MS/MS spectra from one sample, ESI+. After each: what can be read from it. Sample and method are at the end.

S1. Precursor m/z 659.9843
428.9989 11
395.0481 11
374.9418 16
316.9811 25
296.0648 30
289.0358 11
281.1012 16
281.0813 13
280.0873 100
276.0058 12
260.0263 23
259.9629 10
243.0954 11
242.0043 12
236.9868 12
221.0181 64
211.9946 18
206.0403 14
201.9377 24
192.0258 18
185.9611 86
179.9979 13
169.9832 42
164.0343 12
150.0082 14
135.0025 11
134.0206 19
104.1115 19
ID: Reads as inorganic or metal-containing ion. A better scan would help confirm this. (p = 0.72). Observed at 0.3 min.

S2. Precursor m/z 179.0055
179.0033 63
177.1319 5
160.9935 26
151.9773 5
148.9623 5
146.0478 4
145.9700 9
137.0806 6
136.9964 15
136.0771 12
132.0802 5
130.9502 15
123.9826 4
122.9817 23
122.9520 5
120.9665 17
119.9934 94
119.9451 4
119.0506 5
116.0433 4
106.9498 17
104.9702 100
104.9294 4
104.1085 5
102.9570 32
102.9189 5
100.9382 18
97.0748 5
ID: Reads as inorganic or metal-containing ion. (p = 0.80). Observed at 0.3 min.

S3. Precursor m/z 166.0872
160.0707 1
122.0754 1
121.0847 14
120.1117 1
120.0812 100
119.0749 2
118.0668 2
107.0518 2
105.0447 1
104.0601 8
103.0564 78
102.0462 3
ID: Likely formula C9H11NO2 ([M+H]+, ion C9H12NO2+). A better scan would help confirm this. (p = 0.81). Observed at 0.5 min.
Candidates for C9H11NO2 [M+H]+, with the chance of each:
  Phenylalanine, NC(Cc1ccccc1)C(=O)O (0.24)
  not listed (0.76)
Peak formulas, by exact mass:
  120.0812: C8H10N+ (CH2O2 lost)

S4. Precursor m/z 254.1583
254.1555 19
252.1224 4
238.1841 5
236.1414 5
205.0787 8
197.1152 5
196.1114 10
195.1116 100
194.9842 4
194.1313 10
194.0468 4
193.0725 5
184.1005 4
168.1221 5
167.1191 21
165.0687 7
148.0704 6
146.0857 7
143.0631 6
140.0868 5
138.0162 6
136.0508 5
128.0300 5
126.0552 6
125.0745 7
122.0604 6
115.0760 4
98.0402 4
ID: Best ion formula, uncertain: C11H20N5O2+. A better scan would help confirm this. (p = 0.71). Observed at 0.5 min.
Candidates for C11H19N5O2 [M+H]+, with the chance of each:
  Verpacamide A, NC(N)=NCCCC1NC(=O)C2CCCN2C1=O (0.39)
  not listed (0.61)
Peak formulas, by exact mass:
  115.0760: C6H11O2+ (C5H9N5 lost)
  122.0604: C7H8NO+ (C4H12N4O lost)
  126.0552: C6H8NO2+ (C5H12N4 lost)
  136.0508: C6H6N3O+ (C5H14N2O lost)
  167.1191: C9H15N2O+ (C2H5N3O lost)
  195.1116: C10H15N2O2+ (CH5N3 lost)

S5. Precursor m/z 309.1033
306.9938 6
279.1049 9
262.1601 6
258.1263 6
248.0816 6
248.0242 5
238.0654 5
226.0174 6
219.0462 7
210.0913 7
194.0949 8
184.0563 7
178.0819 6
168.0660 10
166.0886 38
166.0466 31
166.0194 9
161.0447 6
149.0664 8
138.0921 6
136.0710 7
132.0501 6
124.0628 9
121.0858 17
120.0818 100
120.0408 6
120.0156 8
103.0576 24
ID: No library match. Tentative formulas, best first: C11H22N2O4PS+ (score 0.64, explains 100%); C9H23N2NaO4PS+ (score 0.10, explains 100%). The first would be C11H21N2O4PS as [M+H]+. Assuming C11H22N2O4PS+: assigned ions: 238.0654 C8H17NO3PS+, 194.0949 C7H17NO3P+, 138.0921 C8H12NO+, 120.0818 C8H10N+, 103.0576 C5H11S+. Observed at 0.6 min.

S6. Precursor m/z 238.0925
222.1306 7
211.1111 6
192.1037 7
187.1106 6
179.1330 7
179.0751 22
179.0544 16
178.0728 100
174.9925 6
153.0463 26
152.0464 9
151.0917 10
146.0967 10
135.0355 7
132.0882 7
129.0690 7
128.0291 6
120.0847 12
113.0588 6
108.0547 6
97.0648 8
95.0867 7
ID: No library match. No formula scored well. Precursor loses C2H4O2 to 178.0728. Small ions: 146.0967 C10H12N+, 95.0867 C7H11+. Observed at 0.8 min.

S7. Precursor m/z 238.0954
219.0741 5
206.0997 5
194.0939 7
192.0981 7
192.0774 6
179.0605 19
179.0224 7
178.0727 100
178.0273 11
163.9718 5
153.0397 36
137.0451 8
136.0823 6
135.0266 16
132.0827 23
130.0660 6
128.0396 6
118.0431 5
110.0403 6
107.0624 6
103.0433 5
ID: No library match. No formula scored well. Precursor loses C2H4O2 to 178.0727. Observed at 1.0 min.

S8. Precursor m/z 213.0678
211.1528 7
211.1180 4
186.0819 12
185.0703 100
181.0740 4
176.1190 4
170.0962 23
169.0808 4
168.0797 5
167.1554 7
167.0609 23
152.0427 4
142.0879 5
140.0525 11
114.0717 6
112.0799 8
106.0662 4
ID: Likely formula C12H8N2O2 ([M+H]+, ion C12H9N2O2+). A better scan would help confirm this. (p = 0.93). Observed at 2.6 min.
Candidates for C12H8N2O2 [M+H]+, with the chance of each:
  9H-pyrido[3,4-b]indole-3-carboxylic acid, O=C(O)c1cc2c(cn1)[nH]c1ccccc12 (0.22)
  1,6-Phenazinediol, O=c1cccc2[nH]c3c(O)cccc3nc1-2 (0.04)
  not listed (0.74)
Peak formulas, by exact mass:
  167.0609: C11H7N2+ (CH2O2 lost)
  185.0703: C11H9N2O+ (CO lost)

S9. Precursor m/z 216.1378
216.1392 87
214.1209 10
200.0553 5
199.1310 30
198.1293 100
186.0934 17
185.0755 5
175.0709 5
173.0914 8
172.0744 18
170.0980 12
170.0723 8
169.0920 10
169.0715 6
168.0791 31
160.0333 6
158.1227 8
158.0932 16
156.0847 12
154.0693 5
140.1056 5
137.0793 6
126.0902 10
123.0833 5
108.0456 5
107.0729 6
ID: Likely formula C14H17NO ([M+H]+, ion C14H18NO+). (p = 0.78). Observed at 2.7 min.
Peak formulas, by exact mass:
  108.0456: C6H6NO+ (C8H12 lost)
  126.0902: C7H12NO+ (C7H6 lost)
  140.1056: C8H14NO+ (C6H4 lost)
  168.0791: C12H10N+ (C2H8O lost)
  170.0980: C12H12N+ (C2H6O lost)
  172.0744: C11H10NO+ (C3H8 lost)
  198.1293: C14H16N+ (H2O lost)
  216.1392: precursor

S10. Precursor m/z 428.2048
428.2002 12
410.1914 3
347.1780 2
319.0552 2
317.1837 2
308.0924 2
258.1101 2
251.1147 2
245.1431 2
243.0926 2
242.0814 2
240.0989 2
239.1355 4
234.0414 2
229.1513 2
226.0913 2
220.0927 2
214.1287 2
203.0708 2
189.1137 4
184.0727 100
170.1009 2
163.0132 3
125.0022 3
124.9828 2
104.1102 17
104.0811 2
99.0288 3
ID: Probably LPC 9:1;O2, C17H34NO9P, as [M+H]+. (p = 0.73). Observed at 2.9 min.
Peak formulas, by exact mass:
  189.1137: C9H17O4+
  428.2002: precursor

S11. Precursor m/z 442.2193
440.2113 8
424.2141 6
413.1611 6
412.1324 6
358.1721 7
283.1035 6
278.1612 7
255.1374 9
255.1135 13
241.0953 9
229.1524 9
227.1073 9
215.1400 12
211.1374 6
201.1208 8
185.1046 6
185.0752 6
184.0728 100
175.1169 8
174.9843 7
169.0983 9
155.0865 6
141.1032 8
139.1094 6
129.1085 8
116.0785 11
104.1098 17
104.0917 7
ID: Likely formula C18H36NO9P ([M+H]+, ion C18H37NO9P+). Likely class: Glycerophospholipids. A better scan would help confirm this. (p = 0.83). Observed at 3.3 min.
Peak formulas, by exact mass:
  155.0865: C12H11+
  169.0983: C6H18O3P+
  227.1073: C15H15O2+
  255.1374: C10H24O5P+ (C8H13NO4 lost)
  278.1612: C12H24NO6+ (C6H13O3P lost)

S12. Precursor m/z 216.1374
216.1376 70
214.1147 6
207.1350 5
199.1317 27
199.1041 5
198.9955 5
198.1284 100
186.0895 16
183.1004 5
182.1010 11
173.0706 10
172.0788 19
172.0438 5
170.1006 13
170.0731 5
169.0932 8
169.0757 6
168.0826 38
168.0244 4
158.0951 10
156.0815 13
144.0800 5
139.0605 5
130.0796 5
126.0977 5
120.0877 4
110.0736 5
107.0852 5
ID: Likely formula C14H17NO ([M+H]+, ion C14H18NO+). (p = 0.78). Observed at 3.3 min.
Peak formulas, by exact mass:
  107.0852: C8H11+ (C6H7NO lost)
  144.0800: C10H10N+ (C4H8O lost)
  156.0815: C11H10N+ (C3H8O lost)
  158.0951: C11H12N+ (C3H6O lost)
  186.0895: C12H12NO+ (C2H6 lost)
  198.1284: C14H16N+ (H2O lost)
  216.1376: precursor

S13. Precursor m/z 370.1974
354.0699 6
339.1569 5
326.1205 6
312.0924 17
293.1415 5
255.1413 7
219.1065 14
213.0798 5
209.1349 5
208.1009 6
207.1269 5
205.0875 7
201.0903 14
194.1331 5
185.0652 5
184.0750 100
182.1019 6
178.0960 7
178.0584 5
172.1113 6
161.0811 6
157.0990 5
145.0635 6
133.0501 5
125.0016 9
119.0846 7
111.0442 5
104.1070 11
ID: Probably LPC 7:0, C15H32NO7P, as [M+H]+. A better scan would help confirm this. (p = 0.74). Observed at 3.4 min.
Peak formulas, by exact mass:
  104.1070: C5H14NO+
  111.0442: C6H7O2+
  119.0846: C9H11+
  133.0501: C5H9O4+
  145.0635: C10H9O+
  157.0990: C12H13+
  161.0811: C7H13O4+
  172.1113: C12H14N+ (C3H19O7P lost)
  205.0875: C12H13O3+ (C3H20NO4P lost)
  339.1569: C14H28O7P+ (CH5N lost)

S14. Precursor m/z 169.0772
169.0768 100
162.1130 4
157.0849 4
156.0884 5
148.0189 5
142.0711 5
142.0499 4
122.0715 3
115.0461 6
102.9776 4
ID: Best ion formula, uncertain: C11H9N2+. A better scan would help confirm this. Observed at 3.4 min.

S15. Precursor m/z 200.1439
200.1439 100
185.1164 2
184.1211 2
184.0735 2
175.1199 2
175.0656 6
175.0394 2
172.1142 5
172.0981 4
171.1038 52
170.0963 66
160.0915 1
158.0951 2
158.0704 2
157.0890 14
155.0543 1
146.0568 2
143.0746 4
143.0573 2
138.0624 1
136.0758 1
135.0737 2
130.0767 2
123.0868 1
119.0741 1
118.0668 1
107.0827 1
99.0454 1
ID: Likely formula C14H17N ([M+H]+, ion C14H18N+). A better scan would help confirm this. (p = 0.83). Observed at 3.4 min.
Peak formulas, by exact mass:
  170.0963: C12H12N+ (C2H6 lost)
  200.1439: precursor

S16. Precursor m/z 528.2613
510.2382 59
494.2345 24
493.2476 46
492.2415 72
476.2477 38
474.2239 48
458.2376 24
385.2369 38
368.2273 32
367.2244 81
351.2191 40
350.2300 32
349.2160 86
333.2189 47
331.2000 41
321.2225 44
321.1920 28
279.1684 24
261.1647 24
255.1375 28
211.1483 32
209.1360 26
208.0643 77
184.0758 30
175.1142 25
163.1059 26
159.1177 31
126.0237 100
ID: Best ion formula, uncertain: C26H42NO8S+. Likely class: Steroids and steroid derivatives. (p = 0.54). Observed at 3.5 min.
Peak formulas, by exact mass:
  159.1177: C12H15+
  175.1142: C9H19OS+
  208.0643: C7H14NO4S+
  211.1483: C16H19+
  255.1375: C17H19O2+
  321.1920: C15H29O7+
  333.2189: C24H29O+ (C2H13NO7S lost)
  350.2300: C20H32NO4+ (C6H10O4S lost)
  367.2244: C24H31O3+ (C2H11NO5S lost)
  492.2415: C26H38NO6S+ (2 H2O lost)

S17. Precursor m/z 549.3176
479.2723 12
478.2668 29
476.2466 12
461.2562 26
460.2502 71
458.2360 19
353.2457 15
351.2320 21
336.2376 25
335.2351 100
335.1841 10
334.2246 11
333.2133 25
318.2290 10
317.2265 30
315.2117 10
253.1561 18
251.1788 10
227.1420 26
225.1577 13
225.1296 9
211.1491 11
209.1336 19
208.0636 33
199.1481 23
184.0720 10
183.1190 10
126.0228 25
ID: Best ion formula, uncertain: C26H49N2O8S+. This ion alone may not settle the call. (p = 0.50). Observed at 3.5 min.
Peak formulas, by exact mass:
  126.0228: C2H8NO3S+
  183.1190: C11H19S+
  199.1481: C15H19+
  208.0636: C7H14NO4S+
  225.1577: C12H21N2O2+
  227.1420: C16H19O+
  315.2117: C16H31N2O2S+
  317.2265: C16H33N2O2S+
  334.2246: C16H32NO6+
  460.2502: C26H38NO4S+ (H11NO4 lost)
  478.2668: C26H40NO5S+ (H9NO3 lost)

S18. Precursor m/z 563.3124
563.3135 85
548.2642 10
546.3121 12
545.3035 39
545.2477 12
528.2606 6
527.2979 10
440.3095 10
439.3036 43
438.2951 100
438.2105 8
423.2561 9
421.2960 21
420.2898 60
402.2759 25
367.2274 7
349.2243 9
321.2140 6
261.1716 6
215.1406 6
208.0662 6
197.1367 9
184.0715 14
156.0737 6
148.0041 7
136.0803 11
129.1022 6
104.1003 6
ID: Best ion formula, uncertain: C28H48N2NaO6S+. (p = 0.54). Observed at 3.7 min.
Peak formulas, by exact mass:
  129.1022: C6H13N2O+
  136.0803: C5H14NOS+
  197.1367: C12H21S+
  438.2951: C26H41NNaO3+ (C2H7NO3S lost)
  545.3035: C28H46N2NaO5S+ (H2O lost)
  563.3135: precursor

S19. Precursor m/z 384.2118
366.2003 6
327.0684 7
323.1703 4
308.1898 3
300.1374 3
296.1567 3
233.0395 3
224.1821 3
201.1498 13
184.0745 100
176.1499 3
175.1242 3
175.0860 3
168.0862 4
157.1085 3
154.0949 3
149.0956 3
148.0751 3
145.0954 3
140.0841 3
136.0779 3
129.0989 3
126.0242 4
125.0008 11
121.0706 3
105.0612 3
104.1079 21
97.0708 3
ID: Tentatively the lipid LPC 8:0 (C16H34NO7P, [M+H]+). (p = 0.56). Observed at 3.8 min.
Peak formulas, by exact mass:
  104.1079: C5H14NO+
  125.0008: C2H6O4P+
  201.1498: C11H21O3+ (C5H14NO4P lost)
  366.2003: C16H33NO6P+ (H2O lost)

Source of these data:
Source given for the study: animalia
MS platform: maXis
Preparation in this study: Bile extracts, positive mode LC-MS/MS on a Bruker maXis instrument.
Method: positive mode LC-MS/MS, maXis
Material: bile
Data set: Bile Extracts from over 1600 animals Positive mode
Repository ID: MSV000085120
